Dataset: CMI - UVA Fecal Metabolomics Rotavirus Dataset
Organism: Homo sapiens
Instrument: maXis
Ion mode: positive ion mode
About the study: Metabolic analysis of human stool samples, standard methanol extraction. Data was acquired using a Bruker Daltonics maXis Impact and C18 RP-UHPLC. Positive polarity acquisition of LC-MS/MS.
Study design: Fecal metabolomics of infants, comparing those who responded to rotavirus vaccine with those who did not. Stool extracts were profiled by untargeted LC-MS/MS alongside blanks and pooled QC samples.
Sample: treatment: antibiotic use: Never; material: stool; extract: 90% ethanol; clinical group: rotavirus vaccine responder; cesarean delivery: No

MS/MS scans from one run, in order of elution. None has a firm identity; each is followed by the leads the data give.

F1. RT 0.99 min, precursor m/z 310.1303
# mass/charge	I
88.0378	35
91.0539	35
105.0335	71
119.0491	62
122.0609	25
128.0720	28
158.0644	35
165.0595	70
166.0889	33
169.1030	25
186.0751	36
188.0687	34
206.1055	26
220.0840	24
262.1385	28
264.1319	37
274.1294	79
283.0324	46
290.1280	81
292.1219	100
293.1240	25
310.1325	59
Low-mass fragments fit 128.0720 C6H10NO2+, 122.0609 C7H8NO+.

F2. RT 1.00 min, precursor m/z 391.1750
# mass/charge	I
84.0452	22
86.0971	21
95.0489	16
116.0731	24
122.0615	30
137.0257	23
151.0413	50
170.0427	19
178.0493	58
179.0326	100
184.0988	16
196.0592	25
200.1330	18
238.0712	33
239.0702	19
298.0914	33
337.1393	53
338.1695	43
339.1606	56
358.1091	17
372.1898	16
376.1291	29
Low-mass fragments fit 122.0615 C7H8NO+, 86.0971 C5H12N+, 84.0452 C4H6NO+.

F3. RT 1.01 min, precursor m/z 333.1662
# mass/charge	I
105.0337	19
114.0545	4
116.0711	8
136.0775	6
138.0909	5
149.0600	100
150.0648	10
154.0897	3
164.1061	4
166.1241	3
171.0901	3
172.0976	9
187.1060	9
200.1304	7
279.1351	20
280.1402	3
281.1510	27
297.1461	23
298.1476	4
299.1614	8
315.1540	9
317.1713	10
Ranked ion formulas (unconfirmed): C14H25N2O7+ 0.70. Top candidate: [M+H]+ of C14H24N2O7. If C14H25N2O7+: fragment formulas: 315.1540 C14H23N2O6+, 297.1461 C14H21N2O5+, 279.1351 C14H19N2O4+, 172.0976 C8H14NO3+, 149.0600 C9H9O2+, 138.0909 C8H12NO+, 116.0711 C5H10NO2+, 114.0545 C5H8NO2+, 105.0337 C7H5O+. Mass differences fit 2 H2O to 297.1461, 3 H2O to 279.1351.

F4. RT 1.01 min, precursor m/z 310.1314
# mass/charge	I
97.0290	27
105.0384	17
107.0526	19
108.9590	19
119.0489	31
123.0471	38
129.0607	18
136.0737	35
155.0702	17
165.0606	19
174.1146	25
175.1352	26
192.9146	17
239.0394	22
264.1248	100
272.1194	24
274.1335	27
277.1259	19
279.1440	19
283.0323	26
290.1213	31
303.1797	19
Mass differences fit CH2O2 to 264.1248, C8H13NO5 to 107.0526.

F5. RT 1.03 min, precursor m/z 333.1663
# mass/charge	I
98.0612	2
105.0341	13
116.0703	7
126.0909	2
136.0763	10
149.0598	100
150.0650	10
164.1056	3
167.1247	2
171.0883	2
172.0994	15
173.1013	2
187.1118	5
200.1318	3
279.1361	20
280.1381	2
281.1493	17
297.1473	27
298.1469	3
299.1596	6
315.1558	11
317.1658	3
Mass differences fit H2O to 315.1558. Low-mass fragments fit 116.0703 C5H10NO2+.

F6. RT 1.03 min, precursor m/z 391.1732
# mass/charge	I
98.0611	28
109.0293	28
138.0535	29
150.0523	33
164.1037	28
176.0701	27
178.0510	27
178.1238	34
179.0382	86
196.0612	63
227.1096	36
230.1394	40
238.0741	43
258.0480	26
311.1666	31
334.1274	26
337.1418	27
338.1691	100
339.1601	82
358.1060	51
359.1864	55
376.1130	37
Mass differences fit 3 H2O to 337.1418. Low-mass fragments fit 109.0293 C6H5O2+, 98.0611 C5H8NO+.

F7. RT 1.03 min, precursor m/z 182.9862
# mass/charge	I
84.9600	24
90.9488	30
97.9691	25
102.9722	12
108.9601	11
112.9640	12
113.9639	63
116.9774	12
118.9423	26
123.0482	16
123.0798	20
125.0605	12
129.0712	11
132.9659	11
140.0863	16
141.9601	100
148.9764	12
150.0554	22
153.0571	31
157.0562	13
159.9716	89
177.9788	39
Reads as inorganic or metal-containing ion. This scan alone may not settle the call. Estimated probability 0.78.

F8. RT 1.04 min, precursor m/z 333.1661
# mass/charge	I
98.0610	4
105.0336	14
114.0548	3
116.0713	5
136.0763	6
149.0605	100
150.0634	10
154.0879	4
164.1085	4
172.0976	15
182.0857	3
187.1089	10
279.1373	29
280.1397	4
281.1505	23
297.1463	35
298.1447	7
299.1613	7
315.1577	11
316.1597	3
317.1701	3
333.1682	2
Ranked ion formulas (unconfirmed): C14H25N2O7+ 0.65. Top candidate: [M+H]+ of C14H24N2O7. If C14H25N2O7+: main product ions: 315.1577 C14H23N2O6+, 297.1463 C14H21N2O5+, 187.1089 C8H15N2O3+, 172.0976 C8H14NO3+, 164.1085 C10H14NO+, 149.0605 C9H9O2+, 136.0763 C8H10NO+, 116.0713 C5H10NO2+, 105.0336 C7H5O+.

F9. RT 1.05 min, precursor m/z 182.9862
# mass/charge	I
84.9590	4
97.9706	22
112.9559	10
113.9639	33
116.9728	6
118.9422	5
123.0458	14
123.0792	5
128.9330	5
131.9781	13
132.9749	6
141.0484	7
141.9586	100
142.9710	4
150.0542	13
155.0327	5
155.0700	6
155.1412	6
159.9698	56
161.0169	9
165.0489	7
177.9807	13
Reads as inorganic or metal-containing ion. Estimated probability 0.80.

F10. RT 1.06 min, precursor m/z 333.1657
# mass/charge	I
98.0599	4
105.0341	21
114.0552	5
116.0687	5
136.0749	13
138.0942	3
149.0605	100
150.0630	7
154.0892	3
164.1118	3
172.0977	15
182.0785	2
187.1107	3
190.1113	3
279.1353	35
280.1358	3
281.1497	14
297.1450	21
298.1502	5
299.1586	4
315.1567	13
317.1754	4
Ranked ion formulas (unconfirmed): C14H25N2O7+ 0.61. Top candidate: [M+H]+ of C14H24N2O7. If C14H25N2O7+: assigned ions: 315.1567 C14H23N2O6+, 297.1450 C14H21N2O5+, 279.1353 C14H19N2O4+, 172.0977 C8H14NO3+, 149.0605 C9H9O2+, 136.0749 C8H10NO+, 114.0552 C5H8NO2+, 105.0341 C7H5O+, 98.0599 C5H8NO+. Mass differences fit 2 H2O to 297.1450.

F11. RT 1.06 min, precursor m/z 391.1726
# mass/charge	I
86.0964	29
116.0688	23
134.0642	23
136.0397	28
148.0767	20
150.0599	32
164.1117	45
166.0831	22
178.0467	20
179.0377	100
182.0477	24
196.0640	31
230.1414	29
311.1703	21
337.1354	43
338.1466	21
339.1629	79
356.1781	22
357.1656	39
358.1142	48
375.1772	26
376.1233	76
Low-mass fragments fit 86.0964 C5H12N+.

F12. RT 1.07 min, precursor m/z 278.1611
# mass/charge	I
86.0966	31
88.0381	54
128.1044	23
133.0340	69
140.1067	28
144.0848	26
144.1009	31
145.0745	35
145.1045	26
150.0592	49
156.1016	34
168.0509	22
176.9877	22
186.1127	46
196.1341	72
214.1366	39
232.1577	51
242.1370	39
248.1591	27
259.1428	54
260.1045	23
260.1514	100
Ion C12H24NO6+, likely [M+H]+ of C12H23NO6; structure open.

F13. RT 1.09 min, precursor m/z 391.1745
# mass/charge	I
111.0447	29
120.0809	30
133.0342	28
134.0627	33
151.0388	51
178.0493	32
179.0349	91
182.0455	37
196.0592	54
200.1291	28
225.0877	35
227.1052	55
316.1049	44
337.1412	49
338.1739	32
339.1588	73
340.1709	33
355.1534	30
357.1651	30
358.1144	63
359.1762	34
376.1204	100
Mass differences fit 2 H2O to 355.1534, 3 H2O to 337.1412. Low-mass fragments fit 120.0809 C8H10N+.

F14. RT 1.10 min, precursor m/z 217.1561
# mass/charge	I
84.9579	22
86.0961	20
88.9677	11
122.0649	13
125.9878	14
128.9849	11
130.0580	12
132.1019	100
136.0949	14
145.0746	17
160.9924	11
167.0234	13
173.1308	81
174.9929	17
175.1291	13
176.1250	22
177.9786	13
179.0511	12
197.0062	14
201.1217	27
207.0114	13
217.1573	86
Low-mass fragments fit 86.0961 C5H12N+.

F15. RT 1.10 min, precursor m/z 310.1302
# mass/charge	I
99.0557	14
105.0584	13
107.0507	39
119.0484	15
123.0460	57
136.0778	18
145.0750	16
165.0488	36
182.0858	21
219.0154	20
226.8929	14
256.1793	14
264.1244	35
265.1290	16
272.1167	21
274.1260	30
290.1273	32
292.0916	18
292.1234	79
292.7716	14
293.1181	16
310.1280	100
Best ion formula, uncertain: C15H20NO6+. This ion alone may not settle the call. Some main peaks are unassigned, so the spectrum may be mixed.

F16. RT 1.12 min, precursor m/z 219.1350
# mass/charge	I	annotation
84.9592	11
86.0951	20
90.9657	9
100.9920	14
105.0340	14	C7H5O+ loss of C2H14N2O3
111.0733	8
114.0899	8
118.9427	11
129.0422	8
132.1028	100	C6H14NO2+ loss of C3H5NO2
133.1046	10
145.0725	11
147.0798	12
155.1226	8
161.0519	11
173.1275	29	C8H17N2O2+ loss of CH2O2
174.9597	10
175.1228	15
183.0187	10
193.0040	10
201.1285	24
219.1317	34
Tentatively Serylleucine, CC(C)CC(NC(=O)C(N)CO)C(=O)O or a related isomer (C9H18N2O4, [M+H]+). Estimated probability 0.58.
Structure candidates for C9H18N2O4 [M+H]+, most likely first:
  Serylleucine, CC(C)CC(NC(=O)C(N)CO)C(=O)O: 0.32
  CC(C)CC(NC(=O)C(O)CN)C(=O)O: 0.07
  none of these: 0.61

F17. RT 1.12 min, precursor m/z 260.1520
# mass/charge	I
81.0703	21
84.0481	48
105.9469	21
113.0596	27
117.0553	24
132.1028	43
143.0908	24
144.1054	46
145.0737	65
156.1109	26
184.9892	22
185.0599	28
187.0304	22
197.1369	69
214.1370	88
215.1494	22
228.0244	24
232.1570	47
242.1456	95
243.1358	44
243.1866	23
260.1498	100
Ion formula C12H22NO5+; adduct and structure open. This scan alone may not settle the call. Some main peaks are unassigned, so the spectrum may be mixed.

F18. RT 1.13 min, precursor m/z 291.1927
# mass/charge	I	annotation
84.0812	2
85.0271	2
86.0969	10	C5H12N+
95.0486	2
98.0984	3
110.0594	3
127.0385	2
128.1072	7	C7H14NO+ loss of C6H13NO4
144.1006	2
145.1333	4
178.1229	8	C11H16NO+ loss of C2H11NO4
210.1140	3
212.1259	3
230.1401	9	C11H20NO4+ loss of C2H7NO
237.1614	100	C13H21N2O2+ loss of 3 H2O
238.1638	12
248.1478	3
255.1685	4
258.1367	13
273.1808	6	C13H25N2O4+ loss of H2O
276.1455	35
291.1960	10
Ion C13H27N2O5+, likely [M+H]+ of C13H26N2O5; structure open. This scan alone may not settle the call. Estimated probability 0.90.

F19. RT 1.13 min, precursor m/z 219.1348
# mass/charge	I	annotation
84.9604	20
86.0967	20	C5H12N+ loss of C4H7NO4
99.0452	7	C5H7O2+ loss of C4H12N2O2
100.9686	9
105.0329	9	C7H5O+ loss of C2H14N2O3
125.9861	6
132.1013	100	C6H14NO2+ loss of C3H5NO2
133.1083	13
134.9557	7
136.9548	6
145.0763	14
165.0095	12
173.1267	47
175.1216	22
177.1040	7
183.1677	9
184.0098	10
186.1247	6
195.0105	6
201.1358	10
203.0027	9
219.1369	35	precursor
Likely Serylleucine, CC(C)CC(NC(=O)C(N)CO)C(=O)O or a close isomer (C9H18N2O4, [M+H]+). Estimated probability 0.75.
Structure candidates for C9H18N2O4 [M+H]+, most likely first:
  Serylleucine, CC(C)CC(NC(=O)C(N)CO)C(=O)O: 0.43
  CC(C)CC(NC(=O)C(O)CN)C(=O)O: 0.04
  none of these: 0.53

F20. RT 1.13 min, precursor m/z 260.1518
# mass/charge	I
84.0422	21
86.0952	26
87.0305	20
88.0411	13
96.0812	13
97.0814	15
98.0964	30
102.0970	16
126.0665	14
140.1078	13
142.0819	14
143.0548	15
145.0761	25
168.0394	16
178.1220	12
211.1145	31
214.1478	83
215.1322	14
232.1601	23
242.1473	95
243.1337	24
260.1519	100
Ion formula C12H22NO5+; adduct and structure open. This scan alone may not settle the call.

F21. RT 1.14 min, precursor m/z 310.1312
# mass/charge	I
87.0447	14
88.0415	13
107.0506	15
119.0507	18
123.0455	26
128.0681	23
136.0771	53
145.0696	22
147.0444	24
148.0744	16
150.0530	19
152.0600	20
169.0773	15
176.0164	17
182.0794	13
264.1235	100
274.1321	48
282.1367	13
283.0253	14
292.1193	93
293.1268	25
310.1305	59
Mass differences fit H2O to 292.1193, CO to 282.1367, CH2O2 to 264.1235, C8H13NO5 to 107.0506. Low-mass fragments fit 136.0771 C8H10NO+, 123.0455 C7H7O2+, 107.0506 C7H7O+, 87.0447 C4H7O2+.

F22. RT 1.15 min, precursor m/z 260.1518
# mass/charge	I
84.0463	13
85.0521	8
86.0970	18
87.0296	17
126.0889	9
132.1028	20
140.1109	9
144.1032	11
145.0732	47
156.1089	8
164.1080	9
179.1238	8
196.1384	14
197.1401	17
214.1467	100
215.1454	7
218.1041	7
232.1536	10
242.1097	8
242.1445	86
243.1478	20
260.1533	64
Mass differences fit CH2O2 to 214.1467. Low-mass fragments fit 144.1032 C7H14NO2+, 132.1028 C6H14NO2+, 86.0970 C5H12N+.
